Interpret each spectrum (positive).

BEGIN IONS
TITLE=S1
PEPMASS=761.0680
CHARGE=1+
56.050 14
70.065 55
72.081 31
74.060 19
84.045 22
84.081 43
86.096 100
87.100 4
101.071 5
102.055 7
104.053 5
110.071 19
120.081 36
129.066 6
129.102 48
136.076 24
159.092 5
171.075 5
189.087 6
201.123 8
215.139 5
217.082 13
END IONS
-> Low-mass fragments fit 136.076 C8H10NO+, 129.102 C6H13N2O+, 129.066 C5H9N2O2+, 120.081 C8H10N+, 110.071 C5H8N3+, 102.055 C4H8NO2+, 101.071 C4H9N2O+, 86.096 C5H12N+, 84.081 C5H10N+, 84.045 C4H6NO+, 74.060 C3H8NO+, 72.081 C4H10N+, 70.065 C4H8N+, 56.050 C3H6N+. tR 3.8 min.

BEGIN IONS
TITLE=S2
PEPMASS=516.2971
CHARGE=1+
59.050 15 C3H7O+
70.066 36 C4H8N+
72.081 19 C4H10N+
84.081 6 C5H10N+
86.096 100 C5H12N+
89.060 8
110.071 8
120.081 20 C8H10N+
126.022 37 C2H8NO3S+
129.102 5
131.070 16 C6H11O3+
133.086 4
155.082 4
156.930 4
157.134 5
462.266 14 C26H40NO4S+ loss of 3 H2O
END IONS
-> Tentatively taurohyocholic acid, CC(CCC(=O)NCCS(=O)(=O)O)C1CCC2C3C(O)C(O)C4CC(O)CCC4(C)C3CCC12C or a related isomer (C26H45NO7S, [M+H]+). Class: Steroids and steroid derivatives. A better scan would help confirm this. tR 3.9 min.
Structure candidates for C26H45NO7S [M+H]+, most likely first: taurohyocholic acid, CC(CCC(=O)NCCS(=O)(=O)O)C1CCC2C3C(O)C(O)C4CC(O)CCC4(C)C3CCC12C (0.08); CC(CCC(=O)NCCS(=O)(=O)O)C1CCC2C3(O)CCC4CC(O)CCC4(C)C3CC(O)C12C (0.05); none of these (0.87)

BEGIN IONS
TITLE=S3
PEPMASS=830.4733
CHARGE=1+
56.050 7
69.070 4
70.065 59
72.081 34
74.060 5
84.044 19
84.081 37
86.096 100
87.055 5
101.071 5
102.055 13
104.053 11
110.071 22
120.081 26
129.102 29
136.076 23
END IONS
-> Low-mass fragments fit 136.076 C8H10NO+, 129.102 C6H13N2O+, 120.081 C8H10N+, 110.071 C5H8N3+, 102.055 C4H8NO2+, 86.096 C5H12N+, 84.081 C5H10N+, 84.044 C4H6NO+, 72.081 C4H10N+, 70.065 C4H8N+, 56.050 C3H6N+. tR 4.4 min.

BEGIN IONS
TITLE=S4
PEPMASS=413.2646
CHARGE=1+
67.993 1
81.070 8 C6H9+
95.085 6 C7H11+
97.101 2 C7H13+
107.085 6 C8H11+
109.101 2 C8H13+
121.101 2 C9H13+
125.095 1
126.022 2
131.086 1 C10H11+
131.898 1
159.116 6 C12H15+
161.132 2 C12H17+
173.133 3 C13H17+
185.132 2 C14H17+
201.163 2 C15H21+
213.163 2
253.193 2
271.206 2 C19H27O+
313.874 1
395.292 6
413.264 100 precursor
END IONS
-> Best ion formula, uncertain: C24H38NaO4+. A better scan would help confirm this. tR 5.0 min.
Structure candidates for C24H38O4 [M+Na]+, most likely first: 12-Ketolithocholic acid, CC(CCC(=O)O)C1CCC2C3CCC4CC(O)CCC4(C)C3CC(=O)C12C (0.13); 3a,7k-chenodeoxy-cholic-acid, CC(CCC(=O)O)C1CCC2C3C(=O)CC4CC(O)CCC4(C)C3CCC12C (0.06); CC(CCC(=O)O)C1CCC2C3CC(=O)C4CC(O)CCC4(C)C3CCC12C (0.04); none of these (0.77)

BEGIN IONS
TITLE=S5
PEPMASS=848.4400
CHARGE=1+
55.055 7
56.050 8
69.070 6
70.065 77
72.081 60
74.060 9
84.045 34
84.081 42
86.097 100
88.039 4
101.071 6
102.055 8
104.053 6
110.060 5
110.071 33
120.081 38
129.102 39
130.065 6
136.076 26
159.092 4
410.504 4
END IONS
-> Low-mass fragments fit 136.076 C8H10NO+, 130.065 C9H8N+, 129.102 C6H13N2O+, 120.081 C8H10N+, 110.071 C5H8N3+, 102.055 C4H8NO2+, 101.071 C4H9N2O+, 86.097 C5H12N+, 84.081 C5H10N+, 84.045 C4H6NO+, 74.060 C3H8NO+, 72.081 C4H10N+, 70.065 C4H8N+, 69.070 C5H9+, 56.050 C3H6N+, 55.055 C4H7+. tR 5.0 min.

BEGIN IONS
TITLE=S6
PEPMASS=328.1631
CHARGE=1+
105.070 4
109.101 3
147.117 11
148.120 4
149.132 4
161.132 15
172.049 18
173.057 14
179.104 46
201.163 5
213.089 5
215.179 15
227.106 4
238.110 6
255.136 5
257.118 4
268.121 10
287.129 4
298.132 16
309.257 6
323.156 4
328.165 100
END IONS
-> Low-mass fragments fit 161.132 C12H17+, 149.132 C11H17+, 147.117 C11H15+, 109.101 C8H13+, 105.070 C8H9+. tR 5.1 min.

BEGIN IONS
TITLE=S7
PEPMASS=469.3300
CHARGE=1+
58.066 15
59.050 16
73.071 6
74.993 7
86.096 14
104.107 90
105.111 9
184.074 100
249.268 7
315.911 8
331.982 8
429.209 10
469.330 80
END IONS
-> Low-mass fragments fit 104.107 C5H14NO+, 86.096 C5H12N+, 59.050 C3H7O+, 58.066 C3H8N+. Formula candidates: C22H49N2O6S+, score 0.30. tR 6.1 min.

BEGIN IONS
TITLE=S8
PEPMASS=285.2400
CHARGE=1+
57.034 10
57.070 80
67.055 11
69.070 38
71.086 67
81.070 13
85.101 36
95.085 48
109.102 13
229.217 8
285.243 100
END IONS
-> Low-mass fragments fit 85.101 C6H13+, 81.070 C6H9+, 71.086 C5H11+, 69.070 C5H9+, 67.055 C5H7+, 57.070 C4H9+, 57.034 C3H5O+. tR 6.4 min.

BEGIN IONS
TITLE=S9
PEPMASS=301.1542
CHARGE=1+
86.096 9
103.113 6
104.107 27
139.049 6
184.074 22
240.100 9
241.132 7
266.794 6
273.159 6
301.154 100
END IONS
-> Neutral losses: CO to 273.159, C2H4O2 to 241.132. Low-mass fragments fit 104.107 C5H14NO+, 86.096 C5H12N+. tR 6.5 min.

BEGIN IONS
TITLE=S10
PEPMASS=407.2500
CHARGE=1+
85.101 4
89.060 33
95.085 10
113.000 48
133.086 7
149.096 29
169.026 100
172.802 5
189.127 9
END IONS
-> Low-mass fragments fit 149.096 C10H13O+, 133.086 C6H13O3+, 95.085 C7H11+, 89.060 C4H9O2+. tR 6.9 min.

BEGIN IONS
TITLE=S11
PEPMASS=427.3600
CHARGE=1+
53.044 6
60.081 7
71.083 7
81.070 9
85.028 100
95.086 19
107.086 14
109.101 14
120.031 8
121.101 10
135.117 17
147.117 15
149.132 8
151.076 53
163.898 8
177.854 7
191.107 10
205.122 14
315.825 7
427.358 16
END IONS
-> Formula candidates: C26H51O2S+, score 0.52. The first would be C26H50O2S as [M+H]+. Under C26H51O2S+: fragments: 149.132 C11H17+, 147.117 C11H15+, 135.117 C10H15+, 121.101 C9H13+, 109.101 C8H13+, 107.086 C8H11+, 95.086 C7H11+, 85.028 C4H5O2+, 81.070 C6H9+. tR 7.2 min.

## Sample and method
Organism or sample type: Mus musculus
Acquired on: Q Exactive
Preparation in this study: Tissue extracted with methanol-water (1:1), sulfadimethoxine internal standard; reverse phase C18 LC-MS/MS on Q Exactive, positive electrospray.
Material: caecum
Method: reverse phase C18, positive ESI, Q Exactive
Extract: methanol-water (1:1)
Title: ABX 3D Mouse Plates 1-16
